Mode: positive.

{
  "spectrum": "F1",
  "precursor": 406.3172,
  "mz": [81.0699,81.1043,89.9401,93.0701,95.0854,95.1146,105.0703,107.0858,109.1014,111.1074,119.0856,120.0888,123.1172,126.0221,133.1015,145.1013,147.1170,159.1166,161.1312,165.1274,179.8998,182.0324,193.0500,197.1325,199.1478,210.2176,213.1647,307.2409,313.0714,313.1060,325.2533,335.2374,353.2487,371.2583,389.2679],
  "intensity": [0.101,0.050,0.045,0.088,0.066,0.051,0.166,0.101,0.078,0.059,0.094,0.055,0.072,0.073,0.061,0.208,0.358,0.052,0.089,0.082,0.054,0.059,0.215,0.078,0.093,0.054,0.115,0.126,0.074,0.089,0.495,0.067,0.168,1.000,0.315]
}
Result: Fragments with one fitting formula: 165.1274 C11H17O+, 159.1166 C12H15+, 147.1170 C11H15+, 145.1013 C11H13+, 133.1015 C10H13+, 123.1172 C9H15+, 119.0856 C9H11+, 109.1014 C8H13+, 107.0858 C8H11+, 105.0703 C8H9+, 95.0854 C7H11+, 93.0701 C7H9+, 81.0699 C6H9+. Formula: undetermined. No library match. Retention 400 s.

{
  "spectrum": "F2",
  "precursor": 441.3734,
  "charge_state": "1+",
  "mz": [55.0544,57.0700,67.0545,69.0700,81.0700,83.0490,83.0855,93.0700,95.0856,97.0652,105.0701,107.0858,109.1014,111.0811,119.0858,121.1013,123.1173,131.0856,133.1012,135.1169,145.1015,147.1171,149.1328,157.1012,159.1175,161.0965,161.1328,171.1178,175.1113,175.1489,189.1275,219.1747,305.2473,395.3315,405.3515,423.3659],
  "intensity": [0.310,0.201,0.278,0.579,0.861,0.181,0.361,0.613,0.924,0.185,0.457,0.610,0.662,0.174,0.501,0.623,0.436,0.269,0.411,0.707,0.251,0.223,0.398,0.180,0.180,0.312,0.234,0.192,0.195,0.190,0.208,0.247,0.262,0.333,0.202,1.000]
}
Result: Ion C30H49O2+, likely [M+H]+ of C30H48O2; structure open. Class: Prenol lipids. Estimated probability 0.84. Retention 515 s.
Annotated peaks: 405.3515: C30H45+ loss of 2 H2O | 395.3315: C28H43O+ loss of C2H6O | 305.2473: C20H33O2+ | 219.1747: C15H23O+ | 189.1275: C13H17O+ | 175.1489: C13H19+ | 175.1113: C12H15O+ | 171.1178: C13H15+ | 161.1328: C12H17+ | 161.0965: C11H13O+ | 159.1175: C12H15+ | 157.1012: C12H13+ | 149.1328: C11H17+ | 147.1171: C11H15+ | 145.1015: C11H13+ | 135.1169: C10H15+ | 133.1012: C10H13+ | 131.0856: C10H11+ | 123.1173: C9H15+ | 121.1013: C9H13+ | 119.0858: C9H11+ | 111.0811: C7H11O+ | 109.1014: C8H13+ | 107.0858: C8H11+ | 105.0701: C8H9+ | 97.0652: C6H9O+ | 95.0856: C7H11+ | 93.0700: C7H9+ | 83.0855: C6H11+ | 83.0490: C5H7O+ | 81.0700: C6H9+ | 69.0700: C5H9+ | 67.0545: C5H7+ | 57.0700: C4H9+ | 55.0544: C4H7+

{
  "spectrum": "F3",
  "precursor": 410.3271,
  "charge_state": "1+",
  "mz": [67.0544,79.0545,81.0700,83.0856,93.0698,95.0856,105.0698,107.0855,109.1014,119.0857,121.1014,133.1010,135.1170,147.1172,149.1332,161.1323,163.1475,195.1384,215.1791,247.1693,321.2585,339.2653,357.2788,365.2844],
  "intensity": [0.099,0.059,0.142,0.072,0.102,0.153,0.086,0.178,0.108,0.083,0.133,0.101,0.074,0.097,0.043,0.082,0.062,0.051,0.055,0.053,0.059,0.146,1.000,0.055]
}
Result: Likely Deoxycholic acid, CC(CCC(=O)O)C1CCC2C3CCC4CC(O)CCC4(C)C3CC(O)C12C or a close isomer (C24H40O4, [M+NH4]+). Class: Steroids and steroid derivatives. Estimated probability 0.81. Retention 424 s.
Possible structures for C24H40O4 [M+NH4]+ (probability): Deoxycholic acid, CC(CCC(=O)O)C1CCC2C3CCC4CC(O)CCC4(C)C3CC(O)C12C (0.39) | Hyodeoxycholic acid, CC(CCC(=O)O)C1CCC2C3CC(O)C4CC(O)CCC4(C)C3CCC12C (0.08) | ChenoDeoxyCholic acid, CC(CCC(=O)O)C1CCC2C3C(O)CC4CC(O)CCC4(C)C3CCC12C (0.08) | CC(CCC(=O)O)C1CCC2C3CCC4CC(O)CCC4(C)C3C(O)CC12C (0.04) | 11beta,12beta-Dihydroxy-5beta-cholan-24-oic Acid, CC(CCC(=O)O)C1CCC2C3CCC4CCCCC4(C)C3C(O)C(O)C12C (0.04) | other (0.37)
Annotated peaks: 357.2788: C24H37O2+ loss of 2 H2O + NH3 | 321.2585: C24H33+ loss of H11NO4 | 215.1791: C16H23+ | 195.1384: C12H19O2+ | 163.1475: C12H19+ | 161.1323: C12H17+ | 149.1332: C11H17+ | 147.1172: C11H15+ | 135.1170: C10H15+ | 133.1010: C10H13+ | 121.1014: C9H13+ | 119.0857: C9H11+ | 109.1014: C8H13+ | 107.0855: C8H11+ | 105.0698: C8H9+ | 95.0856: C7H11+ | 93.0698: C7H9+ | 83.0856: C6H11+ | 81.0700: C6H9+ | 79.0545: C6H7+ | 67.0544: C5H7+

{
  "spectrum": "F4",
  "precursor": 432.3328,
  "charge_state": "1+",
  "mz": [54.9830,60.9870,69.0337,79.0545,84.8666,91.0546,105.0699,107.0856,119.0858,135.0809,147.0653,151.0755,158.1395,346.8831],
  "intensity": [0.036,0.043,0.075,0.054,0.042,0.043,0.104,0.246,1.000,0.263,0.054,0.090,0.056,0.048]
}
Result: Ranked ion formulas (unconfirmed): C23H46NO6+ (77% of fragment height). Under C23H46NO6+: main product ions: 151.0755 C9H11O2+, 147.0653 C6H11O4+, 135.0809 C9H11O+, 119.0858 C9H11+, 107.0856 C8H11+, 105.0699 C8H9+, 91.0546 C7H7+, 79.0545 C6H7+, 69.0337 C4H5O+. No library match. Retention 419 s.

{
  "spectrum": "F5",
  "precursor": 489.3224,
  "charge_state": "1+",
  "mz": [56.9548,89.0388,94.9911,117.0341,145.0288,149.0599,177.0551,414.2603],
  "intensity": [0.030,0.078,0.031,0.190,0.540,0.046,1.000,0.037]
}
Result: Best ion formula, uncertain: C29H45O6+. Class: Cinnamic acids and derivatives. Estimated probability 0.72. Retention 543 s.
Annotated peaks: 177.0551: C10H9O3+ | 149.0599: C9H9O2+ | 145.0288: C9H5O2+ | 117.0341: C8H5O+ | 89.0388: C7H5+

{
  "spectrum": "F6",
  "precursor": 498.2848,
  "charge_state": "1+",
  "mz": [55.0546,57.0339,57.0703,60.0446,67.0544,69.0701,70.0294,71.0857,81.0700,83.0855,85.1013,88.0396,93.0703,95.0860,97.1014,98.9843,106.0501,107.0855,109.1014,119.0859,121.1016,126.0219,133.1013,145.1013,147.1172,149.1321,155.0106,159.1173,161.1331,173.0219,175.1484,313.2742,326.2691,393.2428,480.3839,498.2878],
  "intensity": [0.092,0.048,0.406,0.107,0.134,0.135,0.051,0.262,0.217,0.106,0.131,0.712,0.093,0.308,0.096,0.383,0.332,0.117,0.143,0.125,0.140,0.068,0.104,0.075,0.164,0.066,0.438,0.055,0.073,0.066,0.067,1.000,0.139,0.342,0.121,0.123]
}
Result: A weak lead: LPS 16:0, C22H44NO9P, [M+H]+. Estimated probability 0.60. Retention 504 s.
Annotated peaks: 498.2878: C22H45NO9P+ (precursor) | 326.2691: C19H36NO3+ | 313.2742: C19H37O3+ | 175.1484: C13H19+ | 173.0219: C3H10O6P+ | 161.1331: C12H17+ | 159.1173: C12H15+ | 155.0106: C3H8O5P+ | 149.1321: C11H17+ | 147.1172: C11H15+ | 145.1013: C11H13+ | 133.1013: C10H13+ | 121.1016: C9H13+ | 119.0859: C9H11+ | 109.1014: C8H13+ | 107.0855: C8H11+ | 106.0501: C3H8NO3+ | 98.9843: H4O4P+ | 97.1014: C7H13+ | 95.0860: C7H11+ | 93.0703: C7H9+ | 88.0396: C3H6NO2+ | 85.1013: C6H13+ | 83.0855: C6H11+ | 81.0700: C6H9+ | 71.0857: C5H11+ | 70.0294: C3H4NO+ | 69.0701: C5H9+ | 67.0544: C5H7+ | 60.0446: C2H6NO+ | 57.0703: C4H9+ | 57.0339: C3H5O+ | 55.0546: C4H7+

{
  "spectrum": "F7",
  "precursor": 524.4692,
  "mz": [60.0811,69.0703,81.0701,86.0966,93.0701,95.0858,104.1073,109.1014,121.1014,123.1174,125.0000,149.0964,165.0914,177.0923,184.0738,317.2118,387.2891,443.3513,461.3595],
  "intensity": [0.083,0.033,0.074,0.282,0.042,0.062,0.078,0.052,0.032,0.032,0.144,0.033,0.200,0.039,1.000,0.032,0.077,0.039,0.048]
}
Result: Ranked ion formulas (unconfirmed): C32H62NO4+ (75% of fragment height). Under C32H62NO4+: assigned ions: 165.0914 C10H13O2+, 109.1014 C8H13+, 104.1073 C5H14NO+, 95.0858 C7H11+, 93.0701 C7H9+, 86.0966 C5H12N+, 81.0701 C6H9+, 60.0811 C3H10N+. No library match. Retention 495 s.

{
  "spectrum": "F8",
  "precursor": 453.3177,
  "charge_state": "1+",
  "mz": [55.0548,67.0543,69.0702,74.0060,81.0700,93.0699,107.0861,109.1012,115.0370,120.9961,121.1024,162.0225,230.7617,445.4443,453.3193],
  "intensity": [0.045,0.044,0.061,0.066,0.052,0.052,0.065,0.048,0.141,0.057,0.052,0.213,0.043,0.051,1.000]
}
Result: A weak lead: LPE O-17:1, C22H46NO6P, [M+H]+. What was isolated is the M+1 isotope of that ion. Estimated probability 0.63. Retention 477 s.

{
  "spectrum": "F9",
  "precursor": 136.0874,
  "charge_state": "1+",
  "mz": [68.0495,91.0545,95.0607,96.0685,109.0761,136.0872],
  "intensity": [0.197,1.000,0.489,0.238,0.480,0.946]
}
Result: The ion is C7H10N3+. Estimated probability 1.00. Retention 596 s.
Annotated peaks: 136.0872: C7H10N3+ (precursor) | 109.0761: C6H9N2+ loss of HCN | 95.0607: C5H7N2+ loss of C2H3N | 68.0495: C4H6N+ loss of C3H4N2

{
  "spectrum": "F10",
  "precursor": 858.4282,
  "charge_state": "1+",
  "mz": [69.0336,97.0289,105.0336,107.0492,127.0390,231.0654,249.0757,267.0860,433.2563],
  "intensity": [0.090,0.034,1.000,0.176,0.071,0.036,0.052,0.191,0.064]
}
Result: Fragments with one fitting formula: 127.0390 C6H7O3+, 107.0492 C7H7O+, 69.0336 C4H5O+. Formula: undetermined. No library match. Retention 427 s.

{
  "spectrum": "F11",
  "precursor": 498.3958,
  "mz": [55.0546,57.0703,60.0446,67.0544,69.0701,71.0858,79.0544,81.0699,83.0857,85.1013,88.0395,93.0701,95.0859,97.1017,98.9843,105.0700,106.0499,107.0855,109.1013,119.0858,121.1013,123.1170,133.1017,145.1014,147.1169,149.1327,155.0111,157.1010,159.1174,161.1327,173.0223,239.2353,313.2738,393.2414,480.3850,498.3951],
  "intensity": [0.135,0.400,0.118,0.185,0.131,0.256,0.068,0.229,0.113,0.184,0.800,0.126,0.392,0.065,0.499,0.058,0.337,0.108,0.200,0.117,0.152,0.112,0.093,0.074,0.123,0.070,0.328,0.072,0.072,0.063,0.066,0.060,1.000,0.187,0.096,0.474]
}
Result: Best ion formula, uncertain: C32H52NO3+. Another ion of the same compound would help confirm this. Estimated probability 0.79. Retention 504 s.
Annotated peaks: 498.3951: C32H52NO3+ (precursor) | 480.3850: C32H50NO2+ loss of H2O | 313.2738: C19H37O3+ | 161.1327: C12H17+ | 159.1174: C12H15+ | 157.1010: C12H13+ | 149.1327: C11H17+ | 147.1169: C11H15+ | 145.1014: C11H13+ | 133.1017: C10H13+ | 123.1170: C9H15+ | 121.1013: C9H13+ | 119.0858: C9H11+ | 109.1013: C8H13+ | 107.0855: C8H11+ | 106.0499: C3H8NO3+ | 105.0700: C8H9+ | 97.1017: C7H13+ | 95.0859: C7H11+ | 93.0701: C7H9+ | 88.0395: C3H6NO2+ | 85.1013: C6H13+ | 83.0857: C6H11+ | 81.0699: C6H9+ | 79.0544: C6H7+ | 71.0858: C5H11+ | 69.0701: C5H9+ | 67.0544: C5H7+ | 60.0446: C2H6NO+ | 57.0703: C4H9+ | 55.0546: C4H7+

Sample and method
Sample origin: Mus musculus
Acquired on: Q Exactive
Study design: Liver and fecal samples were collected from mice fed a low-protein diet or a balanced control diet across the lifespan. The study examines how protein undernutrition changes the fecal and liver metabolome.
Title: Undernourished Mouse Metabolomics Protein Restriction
